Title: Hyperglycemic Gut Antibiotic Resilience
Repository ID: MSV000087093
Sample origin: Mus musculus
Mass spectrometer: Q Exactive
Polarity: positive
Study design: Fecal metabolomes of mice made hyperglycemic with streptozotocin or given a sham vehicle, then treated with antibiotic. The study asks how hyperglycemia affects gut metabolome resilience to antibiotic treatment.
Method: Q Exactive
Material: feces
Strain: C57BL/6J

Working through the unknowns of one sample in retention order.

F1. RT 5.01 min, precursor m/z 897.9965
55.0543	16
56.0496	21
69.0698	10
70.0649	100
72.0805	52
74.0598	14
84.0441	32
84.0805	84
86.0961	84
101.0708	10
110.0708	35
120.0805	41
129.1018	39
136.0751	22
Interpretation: Low-mass fragments fit 120.0805 C8H10N+, 110.0708 C5H8N3+, 101.0708 C4H9N2O+, 86.0961 C5H12N+, 84.0805 C5H10N+, 84.0441 C4H6NO+, 74.0598 C3H8NO+, 72.0805 C4H10N+, 70.0649 C4H8N+, 69.0698 C5H9+, 56.0496 C3H6N+, 55.0543 C4H7+. No confident formula. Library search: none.

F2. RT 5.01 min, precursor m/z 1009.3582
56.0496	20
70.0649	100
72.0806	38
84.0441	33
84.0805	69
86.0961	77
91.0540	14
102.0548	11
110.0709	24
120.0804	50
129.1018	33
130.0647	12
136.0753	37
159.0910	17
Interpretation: Low-mass fragments fit 159.0910 C10H11N2+, 130.0647 C9H8N+, 120.0804 C8H10N+, 102.0548 C4H8NO2+, 91.0540 C7H7+, 86.0961 C5H12N+, 84.0805 C5H10N+, 84.0441 C4H6NO+, 72.0806 C4H10N+, 70.0649 C4H8N+, 56.0496 C3H6N+. No confident formula. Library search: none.

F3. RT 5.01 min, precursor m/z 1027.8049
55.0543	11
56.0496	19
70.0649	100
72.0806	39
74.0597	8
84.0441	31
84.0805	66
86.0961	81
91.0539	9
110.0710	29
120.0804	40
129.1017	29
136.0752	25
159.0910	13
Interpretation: Low-mass fragments fit 159.0910 C10H11N2+, 120.0804 C8H10N+, 91.0539 C7H7+, 86.0961 C5H12N+, 84.0805 C5H10N+, 84.0441 C4H6NO+, 74.0597 C3H8NO+, 72.0806 C4H10N+, 70.0649 C4H8N+, 56.0496 C3H6N+, 55.0543 C4H7+. No confident formula. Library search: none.

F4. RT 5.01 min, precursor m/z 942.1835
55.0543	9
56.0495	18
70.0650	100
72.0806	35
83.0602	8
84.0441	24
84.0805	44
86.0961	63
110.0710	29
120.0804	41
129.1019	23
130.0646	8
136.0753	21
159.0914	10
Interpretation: Low-mass fragments fit 159.0914 C10H11N2+, 130.0646 C9H8N+, 120.0804 C8H10N+, 86.0961 C5H12N+, 84.0805 C5H10N+, 84.0441 C4H6NO+, 83.0602 C4H7N2+, 72.0806 C4H10N+, 70.0650 C4H8N+, 56.0495 C3H6N+, 55.0543 C4H7+. No confident formula. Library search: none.

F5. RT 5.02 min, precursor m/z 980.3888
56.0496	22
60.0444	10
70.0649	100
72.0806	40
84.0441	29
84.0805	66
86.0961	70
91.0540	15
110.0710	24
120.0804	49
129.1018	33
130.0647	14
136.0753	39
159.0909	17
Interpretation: Low-mass fragments fit 159.0909 C10H11N2+, 130.0647 C9H8N+, 120.0804 C8H10N+, 91.0540 C7H7+, 86.0961 C5H12N+, 84.0805 C5H10N+, 84.0441 C4H6NO+, 72.0806 C4H10N+, 70.0649 C4H8N+, 60.0444 C2H6NO+, 56.0496 C3H6N+. No confident formula. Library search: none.

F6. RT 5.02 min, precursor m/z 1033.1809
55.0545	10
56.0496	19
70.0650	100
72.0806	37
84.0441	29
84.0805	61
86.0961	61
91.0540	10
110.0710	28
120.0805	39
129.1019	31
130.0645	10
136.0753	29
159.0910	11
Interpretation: Low-mass fragments fit 159.0910 C10H11N2+, 130.0645 C9H8N+, 120.0805 C8H10N+, 91.0540 C7H7+, 86.0961 C5H12N+, 84.0805 C5H10N+, 84.0441 C4H6NO+, 72.0806 C4H10N+, 70.0650 C4H8N+, 56.0496 C3H6N+, 55.0545 C4H7+. No confident formula. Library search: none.

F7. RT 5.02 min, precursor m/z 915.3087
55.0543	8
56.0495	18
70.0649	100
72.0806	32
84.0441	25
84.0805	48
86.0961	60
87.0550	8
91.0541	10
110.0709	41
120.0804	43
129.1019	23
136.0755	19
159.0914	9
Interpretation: Low-mass fragments fit 159.0914 C10H11N2+, 136.0755 C8H10NO+, 120.0804 C8H10N+, 91.0541 C7H7+, 87.0550 C3H7N2O+, 86.0961 C5H12N+, 84.0805 C5H10N+, 84.0441 C4H6NO+, 72.0806 C4H10N+, 70.0649 C4H8N+, 56.0495 C3H6N+, 55.0543 C4H7+. No confident formula. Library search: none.

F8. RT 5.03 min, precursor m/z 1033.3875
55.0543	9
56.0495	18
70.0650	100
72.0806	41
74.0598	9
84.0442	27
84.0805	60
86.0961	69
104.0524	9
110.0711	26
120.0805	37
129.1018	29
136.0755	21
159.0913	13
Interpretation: Low-mass fragments fit 159.0913 C10H11N2+, 136.0755 C8H10NO+, 120.0805 C8H10N+, 86.0961 C5H12N+, 84.0805 C5H10N+, 84.0442 C4H6NO+, 74.0598 C3H8NO+, 72.0806 C4H10N+, 70.0650 C4H8N+, 56.0495 C3H6N+, 55.0543 C4H7+. No confident formula. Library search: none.

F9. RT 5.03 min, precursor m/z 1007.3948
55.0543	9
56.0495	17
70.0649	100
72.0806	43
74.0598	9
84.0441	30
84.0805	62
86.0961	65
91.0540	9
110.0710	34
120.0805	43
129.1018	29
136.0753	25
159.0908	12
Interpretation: Low-mass fragments fit 159.0908 C10H11N2+, 120.0805 C8H10N+, 91.0540 C7H7+, 86.0961 C5H12N+, 84.0805 C5H10N+, 84.0441 C4H6NO+, 74.0598 C3H8NO+, 72.0806 C4H10N+, 70.0649 C4H8N+, 56.0495 C3H6N+, 55.0543 C4H7+. No confident formula. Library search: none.

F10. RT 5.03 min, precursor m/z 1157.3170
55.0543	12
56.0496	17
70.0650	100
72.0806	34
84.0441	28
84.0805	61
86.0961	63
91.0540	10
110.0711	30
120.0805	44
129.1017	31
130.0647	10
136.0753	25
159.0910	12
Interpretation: Low-mass fragments fit 159.0910 C10H11N2+, 130.0647 C9H8N+, 120.0805 C8H10N+, 91.0540 C7H7+, 86.0961 C5H12N+, 84.0805 C5H10N+, 84.0441 C4H6NO+, 72.0806 C4H10N+, 70.0650 C4H8N+, 56.0496 C3H6N+, 55.0543 C4H7+. No confident formula. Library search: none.

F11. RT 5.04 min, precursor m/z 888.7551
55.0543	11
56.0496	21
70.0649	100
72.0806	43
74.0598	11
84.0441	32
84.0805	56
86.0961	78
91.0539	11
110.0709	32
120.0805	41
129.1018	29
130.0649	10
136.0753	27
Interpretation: Low-mass fragments fit 130.0649 C9H8N+, 120.0805 C8H10N+, 91.0539 C7H7+, 86.0961 C5H12N+, 84.0805 C5H10N+, 84.0441 C4H6NO+, 74.0598 C3H8NO+, 72.0806 C4H10N+, 70.0649 C4H8N+, 56.0496 C3H6N+, 55.0543 C4H7+. No confident formula. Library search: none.

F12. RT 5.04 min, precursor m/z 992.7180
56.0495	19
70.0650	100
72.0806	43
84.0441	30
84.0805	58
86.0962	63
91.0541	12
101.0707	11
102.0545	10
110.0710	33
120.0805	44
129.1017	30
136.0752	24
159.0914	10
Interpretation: Low-mass fragments fit 159.0914 C10H11N2+, 120.0805 C8H10N+, 102.0545 C4H8NO2+, 101.0707 C4H9N2O+, 91.0541 C7H7+, 86.0962 C5H12N+, 84.0805 C5H10N+, 84.0441 C4H6NO+, 72.0806 C4H10N+, 70.0650 C4H8N+, 56.0495 C3H6N+. No confident formula. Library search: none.

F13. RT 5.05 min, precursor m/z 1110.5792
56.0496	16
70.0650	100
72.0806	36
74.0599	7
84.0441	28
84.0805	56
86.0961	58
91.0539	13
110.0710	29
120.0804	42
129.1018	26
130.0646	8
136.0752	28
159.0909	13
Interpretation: Low-mass fragments fit 159.0909 C10H11N2+, 130.0646 C9H8N+, 120.0804 C8H10N+, 91.0539 C7H7+, 86.0961 C5H12N+, 84.0805 C5H10N+, 84.0441 C4H6NO+, 74.0599 C3H8NO+, 72.0806 C4H10N+, 70.0650 C4H8N+, 56.0496 C3H6N+. No confident formula. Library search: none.

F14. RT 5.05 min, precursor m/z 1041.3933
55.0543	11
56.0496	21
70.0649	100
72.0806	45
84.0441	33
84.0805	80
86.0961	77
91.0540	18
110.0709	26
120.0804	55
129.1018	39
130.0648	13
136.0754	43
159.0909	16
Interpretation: Low-mass fragments fit 159.0909 C10H11N2+, 130.0648 C9H8N+, 120.0804 C8H10N+, 91.0540 C7H7+, 86.0961 C5H12N+, 84.0805 C5H10N+, 84.0441 C4H6NO+, 72.0806 C4H10N+, 70.0649 C4H8N+, 56.0496 C3H6N+, 55.0543 C4H7+. No confident formula. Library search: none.

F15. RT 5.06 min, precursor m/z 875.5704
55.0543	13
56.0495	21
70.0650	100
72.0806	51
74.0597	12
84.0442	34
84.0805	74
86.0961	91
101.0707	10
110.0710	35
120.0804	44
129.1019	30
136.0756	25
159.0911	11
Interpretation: Low-mass fragments fit 159.0911 C10H11N2+, 136.0756 C8H10NO+, 120.0804 C8H10N+, 101.0707 C4H9N2O+, 86.0961 C5H12N+, 84.0805 C5H10N+, 84.0442 C4H6NO+, 74.0597 C3H8NO+, 72.0806 C4H10N+, 70.0650 C4H8N+, 56.0495 C3H6N+, 55.0543 C4H7+. No confident formula. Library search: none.
